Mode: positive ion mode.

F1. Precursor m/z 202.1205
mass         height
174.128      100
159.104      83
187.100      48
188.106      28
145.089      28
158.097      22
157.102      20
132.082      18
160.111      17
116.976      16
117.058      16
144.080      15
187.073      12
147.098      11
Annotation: Ion C13H16NO+, likely [M+H]+ of C13H15NO; structure open. Estimated probability 0.71. RT = 1015 s.
Peaks: 188.106 C12H14NO+ loss of CH2; 187.100 C12H13NO+•; 174.128 C12H16N+ loss of CO; 159.104 C11H13N+•; 158.097 C11H12N+ loss of C2H4O; 145.089 C10H11N+•; 144.080 C10H10N+ loss of C3H6O; 117.058 C8H7N+•

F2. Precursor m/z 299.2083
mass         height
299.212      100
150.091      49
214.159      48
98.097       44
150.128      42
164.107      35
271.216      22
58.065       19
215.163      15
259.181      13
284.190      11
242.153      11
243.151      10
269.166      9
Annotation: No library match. Candidate ion formulas, none certain: C19H27N2O+ (score 0.84, explains 82%). Top candidate: [M+H]+ of C19H26N2O. Assuming C19H27N2O+: fragments: 271.216 C18H27N2+, 269.166 C17H21N2O+, 259.181 C16H23N2O+, 242.153 C16H20NO+, 214.159 C15H20N+, 164.107 C10H14NO+, 150.128 C10H16N+, 150.091 C9H12NO+, 98.097 C6H12N+, 58.065 C3H8N+. Mass differences fit CO to 271.216. RT = 869 s

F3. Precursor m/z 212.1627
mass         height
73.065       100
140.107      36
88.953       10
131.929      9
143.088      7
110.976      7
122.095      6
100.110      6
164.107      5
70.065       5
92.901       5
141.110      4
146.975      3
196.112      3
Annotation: Ion C12H22NO2+, likely [M+H]+ of C12H21NO2; structure open. Estimated probability 0.80. RT = 827 s.
Peaks: 164.107 C10H14NO+ loss of C2H8O; 140.107 C8H14NO+ loss of C4H8O; 73.065 C4H9O+; 70.065 C4H8N+

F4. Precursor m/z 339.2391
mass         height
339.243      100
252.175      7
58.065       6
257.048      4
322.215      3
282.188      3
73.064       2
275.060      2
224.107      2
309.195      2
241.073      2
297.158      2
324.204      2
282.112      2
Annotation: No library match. No formula scored well. Mass differences fit NH3 to 322.215. Low-mass fragments fit 58.065 C3H8N+. RT = 1048 s

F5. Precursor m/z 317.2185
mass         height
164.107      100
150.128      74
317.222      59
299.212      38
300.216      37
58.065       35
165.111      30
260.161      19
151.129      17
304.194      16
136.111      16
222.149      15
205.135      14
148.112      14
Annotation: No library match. Candidate ion formulas, none certain: C19H29N2O2+ (score 0.08, explains 56%). Low-mass fragments fit 150.128 C10H16N+, 148.112 C10H14N+, 58.065 C3H8N+. RT = 1082 s

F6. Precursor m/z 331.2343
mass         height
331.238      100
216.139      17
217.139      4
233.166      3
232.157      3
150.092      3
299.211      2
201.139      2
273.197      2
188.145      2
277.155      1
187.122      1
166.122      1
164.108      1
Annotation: Tentative composition C20H31N2O2+. A better scan would help confirm this. Estimated probability 0.74. RT = 811 s.
Peaks: 331.238 precursor; 299.211 C19H27N2O+ loss of CH4O; 273.197 C17H25N2O+ loss of C3H6O; 233.166 C14H21N2O+ loss of C6H10O; 232.157 C14H20N2O+•; 216.139 C14H18NO+; 201.139 C13H17N2+; 150.092 C9H12NO+

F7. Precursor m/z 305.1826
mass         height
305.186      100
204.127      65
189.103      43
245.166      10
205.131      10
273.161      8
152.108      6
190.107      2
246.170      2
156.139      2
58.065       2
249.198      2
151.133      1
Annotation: Tentative composition C17H25N2O3+. Estimated probability 0.51. RT = 816 s.
Peaks: 305.186 precursor; 273.161 C16H21N2O2+ loss of CH4O; 245.166 C15H21N2O+ loss of C2H4O2; 204.127 C12H16N2O+•; 189.103 C11H13N2O+

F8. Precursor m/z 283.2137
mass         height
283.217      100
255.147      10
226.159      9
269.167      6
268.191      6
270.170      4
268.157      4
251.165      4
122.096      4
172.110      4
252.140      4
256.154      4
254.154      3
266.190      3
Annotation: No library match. No formula scored well. Mass differences fit NH3 to 266.190. RT = 949 s

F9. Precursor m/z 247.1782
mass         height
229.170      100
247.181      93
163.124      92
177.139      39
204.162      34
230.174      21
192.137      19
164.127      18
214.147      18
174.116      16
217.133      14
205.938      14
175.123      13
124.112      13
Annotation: Ion C15H23N2O+, likely [M+H]+ of C15H22N2O; structure open. Estimated probability 0.87. RT = 862 s.
Peaks: 247.181 precursor; 229.170 C15H21N2+ loss of H2O; 217.133 C13H17N2O+ loss of C2H6; 214.147 C14H18N2+•; 204.162 C13H20N2+•; 192.137 C12H18NO+ loss of C3H5N; 177.139 C11H17N2+ loss of C4H6O; 175.123 C11H15N2+ loss of C4H8O; 174.116 C11H14N2+•; 124.112 C8H14N+

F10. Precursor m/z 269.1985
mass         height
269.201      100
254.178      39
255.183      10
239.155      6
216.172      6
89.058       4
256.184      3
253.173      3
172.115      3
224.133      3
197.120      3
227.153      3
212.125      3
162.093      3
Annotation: Ion C18H25N2+, likely [M+H]+ of C18H24N2; structure open. Estimated probability 0.83. RT = 995 s.
Ranked candidates for C18H24N2 [M+H]+: 4-tert-butyl-2-(4-tert-butyl-2-pyridinyl)pyridine, CC(C)(C)c1ccnc(-c2cc(C(C)(C)C)ccn2)c1 (0.19); none of these (0.81)
Peaks: 269.201 precursor; 254.178 C17H22N2+•; 239.155 C16H19N2+ loss of C2H6; 227.153 C15H19N2+ loss of C3H6

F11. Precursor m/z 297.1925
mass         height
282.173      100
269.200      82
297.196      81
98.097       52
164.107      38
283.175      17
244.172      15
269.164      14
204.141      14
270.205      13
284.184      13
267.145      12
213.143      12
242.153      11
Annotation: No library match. Candidate ion formulas, none certain: C19H25N2O+ (score 0.36, explains 53%). Mass differences fit CO to 269.200, C2H4 to 269.164. Low-mass fragments fit 98.097 C6H12N+. RT = 1000 s

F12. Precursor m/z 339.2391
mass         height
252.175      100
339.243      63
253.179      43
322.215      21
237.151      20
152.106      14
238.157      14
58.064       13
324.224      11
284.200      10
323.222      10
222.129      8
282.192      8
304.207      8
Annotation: Tentative composition C22H31N2O+. Estimated probability 0.61. RT = 1005 s.
Peaks: 339.243 precursor; 322.215 C22H28NO+ loss of NH3; 304.207 C22H26N+ loss of H2O + NH3; 284.200 C19H26NO+ loss of C3H5N; 252.175 C18H22N+ loss of C4H9NO; 237.151 C17H19N+•; 222.129 C16H16N+; 152.106 C9H14NO+; 58.064 C3H8N+

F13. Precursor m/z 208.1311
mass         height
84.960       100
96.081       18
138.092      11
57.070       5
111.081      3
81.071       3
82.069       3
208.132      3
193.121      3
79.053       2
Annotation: Tentative composition C12H18NO2+. This spectrum alone may not be enough to confirm it. Some main peaks are unassigned, so the spectrum may be mixed. RT = 850 s

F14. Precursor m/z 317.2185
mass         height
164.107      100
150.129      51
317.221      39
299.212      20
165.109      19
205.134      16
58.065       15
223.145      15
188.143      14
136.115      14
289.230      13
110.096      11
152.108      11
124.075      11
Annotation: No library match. No formula scored well. Low-mass fragments fit 164.107 C10H14NO+, 110.096 C7H12N+, 58.065 C3H8N+. RT = 959 s

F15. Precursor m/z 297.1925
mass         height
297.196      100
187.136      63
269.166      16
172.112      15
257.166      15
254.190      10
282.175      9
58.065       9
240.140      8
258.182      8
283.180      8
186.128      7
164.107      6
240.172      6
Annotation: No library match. Candidate ion formulas, none certain: C19H25N2O+ (score 0.25, explains 68%). Mass differences fit HNCO to 254.190. Low-mass fragments fit 172.112 C12H14N+, 164.107 C10H14NO+, 58.065 C3H8N+. RT = 826 s

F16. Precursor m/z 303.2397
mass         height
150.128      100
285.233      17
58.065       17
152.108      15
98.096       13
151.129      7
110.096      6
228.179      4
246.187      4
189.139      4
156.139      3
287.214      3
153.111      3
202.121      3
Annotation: Tentative composition C19H31N2O+. A better scan would help confirm this. Estimated probability 0.74. RT = 832 s.
Peaks: 285.233 C19H29N2+ loss of H2O; 152.108 C9H14NO+; 150.128 C10H16N+; 110.096 C7H12N+; 98.096 C6H12N+; 58.065 C3H8N+

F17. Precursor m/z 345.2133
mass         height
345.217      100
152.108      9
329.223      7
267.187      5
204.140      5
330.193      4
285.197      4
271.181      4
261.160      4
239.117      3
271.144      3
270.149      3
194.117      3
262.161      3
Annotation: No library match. Candidate ion formulas, none certain: C20H29N2O3+ (score 0.63, explains 64%). Top candidate: [M+H]+ of C20H28N2O3. Assuming C20H29N2O3+: peaks explained: 285.197 C18H25N2O+, 271.181 C17H23N2O+, 271.144 C16H19N2O2+, 270.149 C17H20NO2+, 267.187 C18H23N2+, 261.160 C15H21N2O2+, 194.117 C11H16NO2+, 152.108 C9H14NO+. RT = 890 s

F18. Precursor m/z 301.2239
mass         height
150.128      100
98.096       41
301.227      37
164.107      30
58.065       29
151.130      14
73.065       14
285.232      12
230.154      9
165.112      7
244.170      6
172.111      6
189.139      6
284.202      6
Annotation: Tentative composition C19H29N2O+. Estimated probability 0.66. RT = 998 s.
Peaks: 301.227 precursor; 284.202 C19H26NO+ loss of NH3; 244.170 C16H22NO+ loss of C3H7N; 230.154 C15H20NO+ loss of C4H9N; 189.139 C12H17N2+; 172.111 C12H14N+; 164.107 C10H14NO+; 150.128 C10H16N+; 98.096 C6H12N+; 73.065 C4H9O+; 58.065 C3H8N+

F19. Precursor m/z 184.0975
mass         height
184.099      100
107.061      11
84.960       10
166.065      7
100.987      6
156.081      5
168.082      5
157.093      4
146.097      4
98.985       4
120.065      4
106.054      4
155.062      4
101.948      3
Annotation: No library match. No formula scored well. Low-mass fragments fit 146.097 C10H12N+. RT = 883 s

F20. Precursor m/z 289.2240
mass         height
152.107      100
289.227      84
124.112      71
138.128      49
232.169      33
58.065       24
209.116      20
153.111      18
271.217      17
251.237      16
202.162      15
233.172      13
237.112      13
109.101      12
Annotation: Ion C18H29N2O+, likely [M+H]+ of C18H28N2O; structure open. Estimated probability 0.85. RT = 910 s.
Peaks: 289.227 precursor; 271.217 C18H27N2+ loss of H2O; 232.169 C15H22NO+ loss of C3H7N; 152.107 C9H14NO+; 138.128 C9H16N+; 124.112 C8H14N+; 109.101 C8H13+; 58.065 C3H8N+

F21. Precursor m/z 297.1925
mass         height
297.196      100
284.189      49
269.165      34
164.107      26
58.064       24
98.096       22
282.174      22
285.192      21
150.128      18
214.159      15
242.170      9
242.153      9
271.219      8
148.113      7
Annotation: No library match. Candidate ion formulas, none certain: C19H25N2O+ (score 0.24, explains 55%). Mass differences fit C2H4 to 269.165. Low-mass fragments fit 150.128 C10H16N+, 98.096 C6H12N+, 58.064 C3H8N+. RT = 941 s

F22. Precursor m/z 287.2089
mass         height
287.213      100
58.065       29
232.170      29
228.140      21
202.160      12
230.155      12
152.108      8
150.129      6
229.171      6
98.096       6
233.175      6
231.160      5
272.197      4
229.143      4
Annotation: Tentative composition C18H27N2O+. Estimated probability 0.58. RT = 819 s.
Peaks: 287.213 precursor; 232.170 C15H22NO+ loss of C3H5N; 229.171 C15H21N2+ loss of C3H6O; 202.160 C14H20N+ loss of C4H7NO; 152.108 C9H14NO+; 98.096 C6H12N+; 58.065 C3H8N+

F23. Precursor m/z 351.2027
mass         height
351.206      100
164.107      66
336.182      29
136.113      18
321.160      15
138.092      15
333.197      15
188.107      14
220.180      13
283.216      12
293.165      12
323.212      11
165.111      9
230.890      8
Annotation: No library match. Candidate ion formulas, none certain: C22H27N2O2+ (score 0.38, explains 71%). Mass differences fit CO to 323.212. Low-mass fragments fit 138.092 C8H12NO+, 136.113 C9H14N+. RT = 1105 s

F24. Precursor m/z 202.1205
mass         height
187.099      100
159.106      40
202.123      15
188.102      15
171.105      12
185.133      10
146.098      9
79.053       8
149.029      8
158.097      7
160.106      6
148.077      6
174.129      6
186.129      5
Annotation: Ion C13H16NO+, likely [M+H]+ of C13H15NO; structure open. Estimated probability 0.79. RT = 1077 s.
Peaks: 202.123 precursor; 187.099 C12H13NO+•; 171.105 C12H13N+•; 158.097 C11H12N+ loss of C2H4O; 79.053 C6H7+

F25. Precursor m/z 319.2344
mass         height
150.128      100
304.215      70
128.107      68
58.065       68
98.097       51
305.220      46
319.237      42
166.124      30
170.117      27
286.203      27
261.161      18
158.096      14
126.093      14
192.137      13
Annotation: Tentative composition C19H31N2O2+. A better scan would help confirm this. Estimated probability 0.63. RT = 952 s.
Peaks: 319.237 precursor; 304.215 C18H28N2O2+•; 286.203 C18H26N2O+•; 261.161 C15H21N2O2+ loss of C4H10; 192.137 C12H18NO+; 170.117 C9H16NO2+; 158.096 C11H12N+; 150.128 C10H16N+; 128.107 C7H14NO+; 98.097 C6H12N+; 58.065 C3H8N+

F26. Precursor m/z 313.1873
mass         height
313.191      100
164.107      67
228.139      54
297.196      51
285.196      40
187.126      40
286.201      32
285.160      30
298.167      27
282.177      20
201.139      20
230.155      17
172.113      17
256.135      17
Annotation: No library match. Candidate ion formulas, none certain: C19H25N2O2+ (score 0.13, explains 68%). Mass differences fit CO to 285.196, C2H4 to 285.160. RT = 829 s

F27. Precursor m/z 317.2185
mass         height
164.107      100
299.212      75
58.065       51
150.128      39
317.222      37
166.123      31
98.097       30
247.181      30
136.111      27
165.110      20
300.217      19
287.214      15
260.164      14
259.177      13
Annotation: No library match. Candidate ion formulas, none certain: C19H29N2O2+ (score 0.86, explains 74%). Top candidate: [M+H]+ of C19H28N2O2. Assuming C19H29N2O2+: assigned ions: 299.212 C19H27N2O+, 260.164 C16H22NO2+, 247.181 C15H23N2O+, 166.123 C10H16NO+, 164.107 C10H14NO+, 150.128 C10H16N+, 98.097 C6H12N+, 58.065 C3H8N+. Mass differences fit H2O to 299.212. RT = 890 s

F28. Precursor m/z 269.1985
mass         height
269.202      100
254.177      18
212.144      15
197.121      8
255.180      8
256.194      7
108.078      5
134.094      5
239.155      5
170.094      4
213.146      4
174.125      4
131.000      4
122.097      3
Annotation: Ion C18H25N2+, likely [M+H]+ of C18H24N2; structure open. Estimated probability 0.82. RT = 1036 s.
Ranked candidates for C18H24N2 [M+H]+: 4-tert-butyl-2-(4-tert-butyl-2-pyridinyl)pyridine, CC(C)(C)c1ccnc(-c2cc(C(C)(C)C)ccn2)c1 (0.20); CC1=NC(C)C(C)c2c1[nH]c1c(C)c(C)c(C)c(C)c21 (0.04); none of these (0.76)
Peaks: 269.202 precursor; 256.194 C17H24N2+•; 254.177 C17H22N2+•; 239.155 C16H19N2+ loss of C2H6; 212.144 C15H18N+ loss of C3H7N; 197.121 C14H15N+•; 122.097 C8H12N+

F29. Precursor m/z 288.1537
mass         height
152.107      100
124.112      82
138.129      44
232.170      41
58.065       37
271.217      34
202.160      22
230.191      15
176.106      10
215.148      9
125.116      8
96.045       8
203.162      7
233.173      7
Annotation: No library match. No formula scored well. Low-mass fragments fit 124.112 C8H14N+, 58.065 C3H8N+. RT = 911 s

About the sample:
Organism or sample type: Streptomyces sp.
Strain: CBMAI 2043
Material: mycelium
Dataset: Endophytic Streptomyces sp. CBMAI 2043
Keywords: Streptomyces, endophytic, Citrus
Accession: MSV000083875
